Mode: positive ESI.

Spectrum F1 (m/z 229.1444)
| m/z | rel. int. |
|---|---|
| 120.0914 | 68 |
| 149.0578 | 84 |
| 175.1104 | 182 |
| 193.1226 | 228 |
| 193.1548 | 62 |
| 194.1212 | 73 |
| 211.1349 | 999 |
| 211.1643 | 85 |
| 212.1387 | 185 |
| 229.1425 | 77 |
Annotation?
A weak lead: FA 12:2;O2, C12H20O4, [M+H]+. Eluted at 273 s.
Assigned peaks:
- m/z 229.1425 precursor
- m/z 211.1349 C12H19O3+ loss of H2O
- m/z 193.1226 C12H17O2+ loss of 2 H2O
- m/z 175.1104 C12H15O+ loss of 3 H2O

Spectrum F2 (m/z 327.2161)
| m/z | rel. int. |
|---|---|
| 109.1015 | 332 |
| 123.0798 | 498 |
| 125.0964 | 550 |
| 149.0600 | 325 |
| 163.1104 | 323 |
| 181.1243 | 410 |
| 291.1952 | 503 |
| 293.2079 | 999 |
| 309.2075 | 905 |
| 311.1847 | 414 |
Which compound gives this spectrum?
Ion formula probably C18H31O5+. This ion alone may not settle the call. Eluted at 261 s.

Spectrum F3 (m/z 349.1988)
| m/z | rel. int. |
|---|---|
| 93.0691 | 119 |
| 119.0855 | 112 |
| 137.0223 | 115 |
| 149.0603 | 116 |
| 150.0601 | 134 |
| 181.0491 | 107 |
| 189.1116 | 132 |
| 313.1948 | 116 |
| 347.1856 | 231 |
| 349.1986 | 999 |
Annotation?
Ion formula probably C18H30NaO5+. This ion alone may not settle the call. Eluted at 294 s.

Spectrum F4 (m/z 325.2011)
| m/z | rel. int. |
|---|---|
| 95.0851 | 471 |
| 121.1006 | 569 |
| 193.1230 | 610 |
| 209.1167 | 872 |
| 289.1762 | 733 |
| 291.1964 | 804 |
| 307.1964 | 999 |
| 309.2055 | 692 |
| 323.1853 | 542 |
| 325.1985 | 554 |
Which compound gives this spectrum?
Ion formula probably C18H29O5+. Eluted at 282 s.

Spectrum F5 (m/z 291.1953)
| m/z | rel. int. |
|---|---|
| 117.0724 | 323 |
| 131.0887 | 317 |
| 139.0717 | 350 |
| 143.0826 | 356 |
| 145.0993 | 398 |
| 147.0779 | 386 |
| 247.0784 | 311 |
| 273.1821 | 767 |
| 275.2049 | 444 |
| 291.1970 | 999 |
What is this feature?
Ion formula probably C18H27O3+. A better scan would help confirm this. Some main peaks are unassigned, so the spectrum may be mixed. Eluted at 283 s.

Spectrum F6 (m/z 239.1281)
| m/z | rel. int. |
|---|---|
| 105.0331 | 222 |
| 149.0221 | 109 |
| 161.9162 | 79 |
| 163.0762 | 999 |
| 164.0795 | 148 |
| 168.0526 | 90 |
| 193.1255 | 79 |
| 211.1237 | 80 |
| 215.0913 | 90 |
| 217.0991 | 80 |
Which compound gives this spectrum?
Ion formula probably C13H19O4+. Eluted at 282 s.
Possible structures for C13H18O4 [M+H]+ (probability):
- 1-(2-hydroxypropoxy)propan-2-yl benzoate, CC(O)COCC(C)OC(=O)c1ccccc1, p=13%
- 1-(1-hydroxypropan-2-yloxy)propan-2-yl benzoate, CC(CO)OCC(C)OC(=O)c1ccccc1, p=7%
- not listed, p=80%
Assigned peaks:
- m/z 163.0762 C10H11O2+ loss of C3H8O2
- m/z 105.0331 C7H5O+

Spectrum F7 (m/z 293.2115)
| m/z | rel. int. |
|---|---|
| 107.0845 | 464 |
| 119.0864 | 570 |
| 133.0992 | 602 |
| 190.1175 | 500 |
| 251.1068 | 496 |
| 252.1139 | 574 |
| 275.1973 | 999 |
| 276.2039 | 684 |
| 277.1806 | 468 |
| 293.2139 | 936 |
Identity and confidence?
Ion formula probably C18H29O3+. Some main peaks are unassigned, so the spectrum may be mixed. Eluted at 245 s.

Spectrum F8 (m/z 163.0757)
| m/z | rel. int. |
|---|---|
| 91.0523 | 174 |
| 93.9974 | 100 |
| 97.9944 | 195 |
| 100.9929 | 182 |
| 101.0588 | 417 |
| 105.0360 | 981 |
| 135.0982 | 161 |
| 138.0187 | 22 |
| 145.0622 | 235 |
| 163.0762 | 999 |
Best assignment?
The ion is C10H11O2+. A better scan would help confirm this. Eluted at 298 s.

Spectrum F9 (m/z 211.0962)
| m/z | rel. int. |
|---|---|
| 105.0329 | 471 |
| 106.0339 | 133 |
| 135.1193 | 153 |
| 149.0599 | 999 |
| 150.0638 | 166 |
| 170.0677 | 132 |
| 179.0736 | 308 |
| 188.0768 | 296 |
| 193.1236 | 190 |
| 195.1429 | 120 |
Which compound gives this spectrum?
Ion formula probably C11H15O4+. Eluted at 267 s.

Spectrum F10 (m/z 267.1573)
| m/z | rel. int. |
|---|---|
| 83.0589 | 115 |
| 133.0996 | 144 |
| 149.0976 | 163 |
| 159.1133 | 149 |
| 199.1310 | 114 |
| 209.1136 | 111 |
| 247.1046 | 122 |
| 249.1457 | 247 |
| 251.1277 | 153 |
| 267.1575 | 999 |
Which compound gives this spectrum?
Ion formula probably C15H23O4+. The call may need more than this one scan. Eluted at 240 s.

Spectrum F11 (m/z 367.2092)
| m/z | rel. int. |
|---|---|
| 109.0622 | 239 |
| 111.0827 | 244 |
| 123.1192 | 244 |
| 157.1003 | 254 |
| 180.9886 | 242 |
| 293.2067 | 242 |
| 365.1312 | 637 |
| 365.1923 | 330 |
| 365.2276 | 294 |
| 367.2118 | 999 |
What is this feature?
Ion formula probably C18H32NaO6+. The call may need more than this one scan. Eluted at 276 s.

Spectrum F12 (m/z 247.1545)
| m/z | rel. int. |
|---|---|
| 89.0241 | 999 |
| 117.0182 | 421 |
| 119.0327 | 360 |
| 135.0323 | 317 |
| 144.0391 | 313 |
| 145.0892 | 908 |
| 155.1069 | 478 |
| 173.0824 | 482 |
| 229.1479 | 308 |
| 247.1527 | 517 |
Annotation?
Ion formula probably C12H23O5+. Some main peaks are unassigned, so the spectrum may be mixed. Eluted at 295 s.

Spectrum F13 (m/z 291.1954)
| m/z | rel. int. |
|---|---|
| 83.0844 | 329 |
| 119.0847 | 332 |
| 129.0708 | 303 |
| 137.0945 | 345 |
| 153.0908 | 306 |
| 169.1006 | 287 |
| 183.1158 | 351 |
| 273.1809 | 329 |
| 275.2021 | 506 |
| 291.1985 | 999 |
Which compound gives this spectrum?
Ion formula probably C18H27O3+. Eluted at 287 s.

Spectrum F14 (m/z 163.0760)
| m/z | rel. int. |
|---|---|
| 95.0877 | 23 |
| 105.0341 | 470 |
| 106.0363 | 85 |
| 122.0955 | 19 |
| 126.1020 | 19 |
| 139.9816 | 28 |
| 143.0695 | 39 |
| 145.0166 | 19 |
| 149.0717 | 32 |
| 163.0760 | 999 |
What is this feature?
C10H11O2+; most likely C10H10O2 as [M+H]+. No structure assigned. Eluted at 242 s.
Possible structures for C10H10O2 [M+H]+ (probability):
- Benzoylacetone, CC(=O)CC(=O)c1ccccc1, p=30%
- 1-(7-methoxycyclohepta-1,3,4,6-tetraen-1-yl)ethanone, COC1=CC=C=CC=C1C(C)=O, p=16%
- Allyl benzoate, C=CCOC(=O)c1ccccc1, p=12%
- not listed, p=42%
Assigned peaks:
- m/z 163.0760 precursor
- m/z 105.0341 C7H5O+ loss of C3H6O

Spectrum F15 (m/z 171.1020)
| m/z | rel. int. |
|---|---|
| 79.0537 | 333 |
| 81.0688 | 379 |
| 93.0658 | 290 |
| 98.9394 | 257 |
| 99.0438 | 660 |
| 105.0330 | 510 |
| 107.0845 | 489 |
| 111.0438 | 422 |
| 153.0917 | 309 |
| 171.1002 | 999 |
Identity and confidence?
The ion is C9H15O3+. Eluted at 254 s.

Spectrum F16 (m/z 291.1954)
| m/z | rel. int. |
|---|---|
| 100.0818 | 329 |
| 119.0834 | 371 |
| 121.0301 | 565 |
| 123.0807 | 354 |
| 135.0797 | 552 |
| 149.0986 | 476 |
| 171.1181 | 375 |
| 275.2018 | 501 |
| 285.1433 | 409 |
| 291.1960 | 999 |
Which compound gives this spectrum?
Ion formula probably C18H27O3+. Some main peaks are unassigned, so the spectrum may be mixed. Eluted at 282 s.

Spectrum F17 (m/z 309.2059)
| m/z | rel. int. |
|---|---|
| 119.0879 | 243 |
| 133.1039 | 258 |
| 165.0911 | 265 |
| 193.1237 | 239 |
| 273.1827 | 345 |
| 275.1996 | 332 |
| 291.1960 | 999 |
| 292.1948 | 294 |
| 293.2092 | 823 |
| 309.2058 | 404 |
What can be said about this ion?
Ion formula probably C18H29O4+. Eluted at 268 s.

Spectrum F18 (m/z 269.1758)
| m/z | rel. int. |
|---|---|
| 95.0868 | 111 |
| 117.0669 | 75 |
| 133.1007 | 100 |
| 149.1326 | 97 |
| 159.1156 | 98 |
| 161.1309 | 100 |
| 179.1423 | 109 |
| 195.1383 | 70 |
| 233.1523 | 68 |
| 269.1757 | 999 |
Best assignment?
The ion is C15H25O4+. Eluted at 243 s.

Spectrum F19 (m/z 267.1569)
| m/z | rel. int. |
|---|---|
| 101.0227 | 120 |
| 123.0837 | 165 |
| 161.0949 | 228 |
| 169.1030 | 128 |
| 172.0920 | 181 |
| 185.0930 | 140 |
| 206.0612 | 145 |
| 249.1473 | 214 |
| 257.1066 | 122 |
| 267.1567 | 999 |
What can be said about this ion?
Ion formula probably C15H23O4+. A better scan would help confirm this. Eluted at 265 s.

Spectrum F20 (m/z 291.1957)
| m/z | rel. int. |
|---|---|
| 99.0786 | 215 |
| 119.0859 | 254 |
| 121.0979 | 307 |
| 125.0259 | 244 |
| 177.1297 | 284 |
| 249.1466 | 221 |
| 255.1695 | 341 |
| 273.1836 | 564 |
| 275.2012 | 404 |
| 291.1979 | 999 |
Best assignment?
The ion is C18H27O3+. Some main peaks are unassigned, so the spectrum may be mixed. Eluted at 284 s.

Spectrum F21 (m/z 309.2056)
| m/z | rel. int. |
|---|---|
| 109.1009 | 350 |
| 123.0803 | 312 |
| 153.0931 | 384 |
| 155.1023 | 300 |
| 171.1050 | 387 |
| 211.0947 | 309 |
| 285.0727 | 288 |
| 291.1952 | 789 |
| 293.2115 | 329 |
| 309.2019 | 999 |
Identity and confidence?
Mass differences fit H2O to 291.1952. No formula scored well. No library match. Eluted at 254 s.

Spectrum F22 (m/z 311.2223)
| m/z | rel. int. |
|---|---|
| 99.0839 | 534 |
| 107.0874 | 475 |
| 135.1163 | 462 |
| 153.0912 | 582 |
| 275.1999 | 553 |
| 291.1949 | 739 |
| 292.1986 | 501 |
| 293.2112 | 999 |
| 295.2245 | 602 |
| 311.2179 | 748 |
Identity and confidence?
Mass differences fit H2O to 293.2112, 2 H2O to 275.1999. Formula candidates: C18H31O4+, score 0.92. If C18H31O4+: assigned ions: 293.2112 C18H29O3+, 275.1999 C18H27O2+, 153.0912 C9H13O2+, 135.1163 C10H15+. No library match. Eluted at 253 s.

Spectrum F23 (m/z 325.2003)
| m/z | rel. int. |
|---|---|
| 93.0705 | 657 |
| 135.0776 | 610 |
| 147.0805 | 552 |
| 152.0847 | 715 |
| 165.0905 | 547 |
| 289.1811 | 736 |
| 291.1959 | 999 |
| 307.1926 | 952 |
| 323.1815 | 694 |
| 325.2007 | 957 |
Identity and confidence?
Ion formula probably C18H29O5+. Eluted at 283 s.

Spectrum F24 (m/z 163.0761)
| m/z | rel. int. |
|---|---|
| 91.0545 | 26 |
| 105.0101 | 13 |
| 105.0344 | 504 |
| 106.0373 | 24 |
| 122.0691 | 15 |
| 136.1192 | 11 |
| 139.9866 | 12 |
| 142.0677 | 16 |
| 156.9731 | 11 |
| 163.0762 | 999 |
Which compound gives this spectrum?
C10H11O2+; most likely C10H10O2 as [M+H]+. No structure assigned. A better scan would help confirm this. Eluted at 249 s.
Possible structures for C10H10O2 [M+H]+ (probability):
- Benzoylacetone, CC(=O)CC(=O)c1ccccc1, p=18%
- 6-(furan-2-yl)hex-5-yn-2-one, CC(=O)CCC#Cc1ccco1, p=10%
- 3-hydroxy-1-phenylbut-3-en-1-one, C=C(O)CC(=O)c1ccccc1, p=10%
- Allyl benzoate, C=CCOC(=O)c1ccccc1, p=10%
- not listed, p=52%
Assigned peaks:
- m/z 163.0762 precursor
- m/z 105.0344 C7H5O+ loss of C3H6O
- m/z 91.0545 C7H7+ loss of C3H4O2

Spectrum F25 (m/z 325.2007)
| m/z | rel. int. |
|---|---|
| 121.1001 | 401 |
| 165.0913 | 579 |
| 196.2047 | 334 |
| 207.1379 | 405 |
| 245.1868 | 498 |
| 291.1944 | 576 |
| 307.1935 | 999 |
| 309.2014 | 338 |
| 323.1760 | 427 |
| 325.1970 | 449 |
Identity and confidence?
Ion formula probably C18H29O5+. Eluted at 276 s.

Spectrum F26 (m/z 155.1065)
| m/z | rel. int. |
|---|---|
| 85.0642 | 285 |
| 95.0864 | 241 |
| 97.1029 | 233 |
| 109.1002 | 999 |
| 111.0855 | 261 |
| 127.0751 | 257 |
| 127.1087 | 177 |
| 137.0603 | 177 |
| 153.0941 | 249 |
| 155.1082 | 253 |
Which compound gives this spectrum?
C9H15O2+; most likely C9H14O2 as [M+H]+. No structure assigned. Eluted at 279 s.

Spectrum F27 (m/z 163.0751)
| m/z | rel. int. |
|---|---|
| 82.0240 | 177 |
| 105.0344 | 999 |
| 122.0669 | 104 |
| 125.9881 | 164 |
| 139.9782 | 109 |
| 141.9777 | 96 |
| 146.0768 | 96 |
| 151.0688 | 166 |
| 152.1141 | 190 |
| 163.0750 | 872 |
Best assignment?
Ion formula probably C10H11O2+. A better scan would help confirm this. Eluted at 285 s.
Possible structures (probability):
- Benzoylacetone, CC(=O)CC(=O)c1ccccc1 as [M+H]+, p=30%
- 2-hydroxypropyl benzoate, CC(O)COC(=O)c1ccccc1 as [M+H-H2O]+, p=4%
- not listed, p=66%
Assigned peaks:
- m/z 163.0750 precursor
- m/z 105.0344 C7H5O+ loss of C3H6O

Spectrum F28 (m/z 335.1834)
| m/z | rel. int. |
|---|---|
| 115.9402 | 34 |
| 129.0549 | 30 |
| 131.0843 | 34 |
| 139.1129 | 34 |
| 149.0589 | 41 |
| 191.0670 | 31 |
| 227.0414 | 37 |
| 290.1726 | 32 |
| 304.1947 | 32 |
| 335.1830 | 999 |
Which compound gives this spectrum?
Ion formula probably C17H28NaO5+. This ion alone may not settle the call. Eluted at 234 s.

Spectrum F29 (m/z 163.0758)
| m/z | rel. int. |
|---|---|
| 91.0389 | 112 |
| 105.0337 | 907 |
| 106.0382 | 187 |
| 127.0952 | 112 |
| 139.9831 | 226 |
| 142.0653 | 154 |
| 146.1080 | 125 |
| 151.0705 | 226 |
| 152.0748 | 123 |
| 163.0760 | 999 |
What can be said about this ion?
C10H11O2+; most likely C10H10O2 as [M+H]+. No structure assigned. Eluted at 244 s.

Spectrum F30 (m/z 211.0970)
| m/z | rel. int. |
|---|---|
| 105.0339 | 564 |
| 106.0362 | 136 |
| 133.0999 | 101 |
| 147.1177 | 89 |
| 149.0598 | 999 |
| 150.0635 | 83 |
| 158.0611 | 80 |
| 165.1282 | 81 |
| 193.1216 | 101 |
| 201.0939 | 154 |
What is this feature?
C11H15O4+; most likely C11H14O4 as [M+H]+. No structure assigned. Eluted at 232 s.
Possible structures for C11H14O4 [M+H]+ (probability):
- 2-(2-Hydroxyethoxy)ethyl benzoate, O=C(OCCOCCO)c1ccccc1, p=29%
- 2-(methoxymethoxy)ethyl benzoate, COCOCCOC(=O)c1ccccc1, p=4%
- not listed, p=67%
Assigned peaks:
- m/z 149.0598 C9H9O2+ loss of C2H6O2
- m/z 133.0999 C10H13+ loss of CH2O4
- m/z 105.0339 C7H5O+

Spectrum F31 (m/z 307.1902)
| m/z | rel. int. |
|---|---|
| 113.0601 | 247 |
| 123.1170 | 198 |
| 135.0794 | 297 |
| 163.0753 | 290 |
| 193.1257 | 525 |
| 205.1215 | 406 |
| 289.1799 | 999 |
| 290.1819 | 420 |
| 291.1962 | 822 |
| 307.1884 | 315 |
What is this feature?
Ion formula probably C18H27O4+. Eluted at 290 s.

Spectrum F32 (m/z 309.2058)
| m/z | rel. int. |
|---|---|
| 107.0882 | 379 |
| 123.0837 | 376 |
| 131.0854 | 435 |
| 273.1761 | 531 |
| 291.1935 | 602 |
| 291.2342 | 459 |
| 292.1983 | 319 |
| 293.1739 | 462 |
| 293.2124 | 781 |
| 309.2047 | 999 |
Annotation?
Ion formula probably C18H29O4+. Eluted at 265 s.

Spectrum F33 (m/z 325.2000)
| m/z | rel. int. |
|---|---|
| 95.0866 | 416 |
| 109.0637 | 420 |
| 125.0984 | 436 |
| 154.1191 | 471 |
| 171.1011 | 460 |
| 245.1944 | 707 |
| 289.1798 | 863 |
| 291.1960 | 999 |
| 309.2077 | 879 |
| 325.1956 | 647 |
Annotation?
Mass differences fit 2 H2O to 289.1798. By mass alone: 95.0866 C7H11+. Formula candidates: C18H29O5+, score 0.15. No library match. Eluted at 287 s.

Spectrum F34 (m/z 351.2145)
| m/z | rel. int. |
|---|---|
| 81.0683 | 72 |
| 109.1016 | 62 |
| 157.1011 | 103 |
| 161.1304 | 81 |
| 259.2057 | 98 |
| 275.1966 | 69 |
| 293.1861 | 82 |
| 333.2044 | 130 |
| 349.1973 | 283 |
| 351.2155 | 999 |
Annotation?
Mass differences fit H2O to 333.2044. By mass alone: 109.1016 C8H13+. Formula candidates: C18H32NaO5+, score 0.09. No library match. Eluted at 244 s.

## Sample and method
Organism or sample type: Homo sapiens
Mass spectrometer: maXis (Bruker Daltonics maXis series)
Preparation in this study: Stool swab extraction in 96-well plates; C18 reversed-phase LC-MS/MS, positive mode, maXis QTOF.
Material: human stool
Project: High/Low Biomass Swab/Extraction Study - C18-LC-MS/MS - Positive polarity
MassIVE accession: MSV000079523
